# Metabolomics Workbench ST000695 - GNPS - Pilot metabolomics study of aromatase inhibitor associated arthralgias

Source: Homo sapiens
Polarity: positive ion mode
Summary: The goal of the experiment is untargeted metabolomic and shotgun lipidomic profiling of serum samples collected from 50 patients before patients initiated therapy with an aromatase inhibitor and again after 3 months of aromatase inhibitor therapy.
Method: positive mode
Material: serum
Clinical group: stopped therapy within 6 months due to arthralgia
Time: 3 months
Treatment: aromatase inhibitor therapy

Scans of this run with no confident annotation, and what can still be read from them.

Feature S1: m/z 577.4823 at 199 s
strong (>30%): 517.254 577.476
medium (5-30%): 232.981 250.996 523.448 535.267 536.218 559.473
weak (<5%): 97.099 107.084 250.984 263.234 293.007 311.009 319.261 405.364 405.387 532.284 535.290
Tentative composition C36H65O5+. This ion alone may not settle the call. Some main peaks are unassigned, so the spectrum may be mixed.

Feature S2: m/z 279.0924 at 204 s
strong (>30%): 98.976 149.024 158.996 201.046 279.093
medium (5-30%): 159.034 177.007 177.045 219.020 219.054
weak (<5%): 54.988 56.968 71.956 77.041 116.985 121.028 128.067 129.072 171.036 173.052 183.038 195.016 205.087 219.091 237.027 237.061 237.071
The ion is C18H16OP+. Some main peaks are unassigned, so the spectrum may be mixed.

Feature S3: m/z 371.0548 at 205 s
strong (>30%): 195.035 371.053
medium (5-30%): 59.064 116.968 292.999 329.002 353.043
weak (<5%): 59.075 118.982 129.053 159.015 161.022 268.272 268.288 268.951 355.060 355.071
Likely metal adduct ion. A better scan would help confirm this. Confidence 0.73.

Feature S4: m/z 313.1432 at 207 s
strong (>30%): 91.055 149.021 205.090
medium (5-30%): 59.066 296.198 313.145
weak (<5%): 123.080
The ion is C19H21O4+. A better scan would help confirm this.

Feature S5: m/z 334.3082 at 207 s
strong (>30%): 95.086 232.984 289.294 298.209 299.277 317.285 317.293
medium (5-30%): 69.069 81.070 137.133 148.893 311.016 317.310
Tentative composition C22H40NO+. A better scan would help confirm this.

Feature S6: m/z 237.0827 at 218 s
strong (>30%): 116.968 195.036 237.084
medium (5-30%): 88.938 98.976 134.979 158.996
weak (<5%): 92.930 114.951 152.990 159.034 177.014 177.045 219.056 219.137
Reads as calcium adduct ion (CaC8H21O3S+). Confidence 0.93.

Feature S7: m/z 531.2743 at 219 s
strong (>30%): 119.086 [C9H11+] 531.279 [C33H39O6+ (precursor)]
medium (5-30%): 133.067 243.104 [C15H15O3+] 263.126 [C15H19O4+] 397.199 [C31H25+] 397.221
weak (<5%): 69.039 91.057 117.070 [C9H9+] 135.081 235.148 [C18H19+] 261.113 279.123 [C15H19O5+] 307.113 411.178 434.828
Tentative composition C33H39O6+. This ion alone may not settle the call. Confidence 0.64.

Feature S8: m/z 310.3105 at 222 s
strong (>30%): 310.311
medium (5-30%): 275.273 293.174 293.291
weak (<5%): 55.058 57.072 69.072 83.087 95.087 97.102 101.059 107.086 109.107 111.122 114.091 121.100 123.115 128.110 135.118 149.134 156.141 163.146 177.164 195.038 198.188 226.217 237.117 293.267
The ion is C20H40NO+.

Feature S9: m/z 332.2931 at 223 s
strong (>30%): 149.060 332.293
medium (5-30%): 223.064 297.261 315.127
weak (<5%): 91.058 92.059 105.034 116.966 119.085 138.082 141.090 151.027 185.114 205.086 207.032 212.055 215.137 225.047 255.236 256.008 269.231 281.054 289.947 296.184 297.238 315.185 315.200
Tentative composition C20H39NNaO+. This ion alone may not settle the call.

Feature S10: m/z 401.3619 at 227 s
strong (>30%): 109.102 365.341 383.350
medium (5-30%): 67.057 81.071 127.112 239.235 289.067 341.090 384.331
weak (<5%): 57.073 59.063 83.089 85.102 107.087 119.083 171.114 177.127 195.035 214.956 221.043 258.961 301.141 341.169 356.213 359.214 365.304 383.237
Losses from the precursor: 2 H2O to 365.341. Small ions: 109.102 C8H13+, 81.071 C6H9+.

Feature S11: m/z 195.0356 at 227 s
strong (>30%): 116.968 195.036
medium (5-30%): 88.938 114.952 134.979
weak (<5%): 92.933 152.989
Likely inorganic or metal-containing ion. Confidence 0.80.

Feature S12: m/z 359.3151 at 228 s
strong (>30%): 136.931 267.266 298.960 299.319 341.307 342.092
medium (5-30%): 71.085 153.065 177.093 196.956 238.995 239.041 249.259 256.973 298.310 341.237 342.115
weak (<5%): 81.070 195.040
Losses from the precursor: H2O to 341.307. Small ions: 71.085 C5H11+.

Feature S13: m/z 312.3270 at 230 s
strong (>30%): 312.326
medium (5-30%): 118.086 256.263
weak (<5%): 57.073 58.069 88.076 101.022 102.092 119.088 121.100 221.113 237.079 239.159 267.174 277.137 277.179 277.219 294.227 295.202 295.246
Tentative composition C20H42NO+.

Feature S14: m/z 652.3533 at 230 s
strong (>30%): 635.325 [C34H53O7P2+ (NH3 lost)]
medium (5-30%): 523.201 [C26H37O7P2+] 579.261 [C30H45O7P2+ (C4H11N lost)] 652.353 [C34H56NO7P2+ (precursor)]
weak (<5%): 163.110 219.174 279.116 335.174 361.100 467.133 633.292
Tentative composition C34H56NO7P2+. Confidence 0.57.

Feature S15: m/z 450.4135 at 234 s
strong (>30%): 347.317 [C20H43O4+] 433.207 433.388 [C25H53O5+ (NH3 lost)] 450.415 [C25H56NO5+ (precursor)]
medium (5-30%): 59.063 89.060 133.086 151.096 [C6H15O4+] 415.356
weak (<5%): 155.071 195.036 329.306 341.055 433.153
Likely formula C25H52O5 ([M+NH4]+, ion C25H56NO5+). Confidence 0.80.

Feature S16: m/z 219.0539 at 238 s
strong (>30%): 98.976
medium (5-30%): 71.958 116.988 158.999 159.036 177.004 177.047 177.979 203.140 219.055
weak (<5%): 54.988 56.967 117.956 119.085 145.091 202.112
Likely metal adduct ion. Confidence 0.60.

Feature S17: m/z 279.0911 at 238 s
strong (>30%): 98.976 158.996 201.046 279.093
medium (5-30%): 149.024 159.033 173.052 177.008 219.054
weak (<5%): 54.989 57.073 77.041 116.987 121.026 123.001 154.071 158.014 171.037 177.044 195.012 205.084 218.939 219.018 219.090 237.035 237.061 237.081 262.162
Likely metal adduct ion. Confidence 0.56.

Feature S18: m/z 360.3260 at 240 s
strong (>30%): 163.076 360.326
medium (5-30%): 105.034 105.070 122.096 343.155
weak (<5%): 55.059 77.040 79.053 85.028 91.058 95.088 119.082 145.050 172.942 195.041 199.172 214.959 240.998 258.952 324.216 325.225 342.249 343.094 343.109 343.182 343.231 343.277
The ion is C24H42NO+.

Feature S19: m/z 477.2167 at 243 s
strong (>30%): 229.003 [C5H11O6P2+] 435.170 [C19H33O7P2+ (C3H6 lost)] 477.218 [C22H39O7P2+ (precursor)]
medium (5-30%): 117.011 147.020 [C5H8O3P+] 165.031 [C5H10O4P+] 183.042 379.106 [C15H25O7P2+ (C7H14 lost)] 417.160 [C19H31O6P2+ (C3H8O lost)]
weak (<5%): 83.050 159.022 215.082 271.053 331.067 361.091 361.104 436.687
Tentative composition C22H39O7P2+. Likely class: Benzene and substituted derivatives. Confidence 0.74.
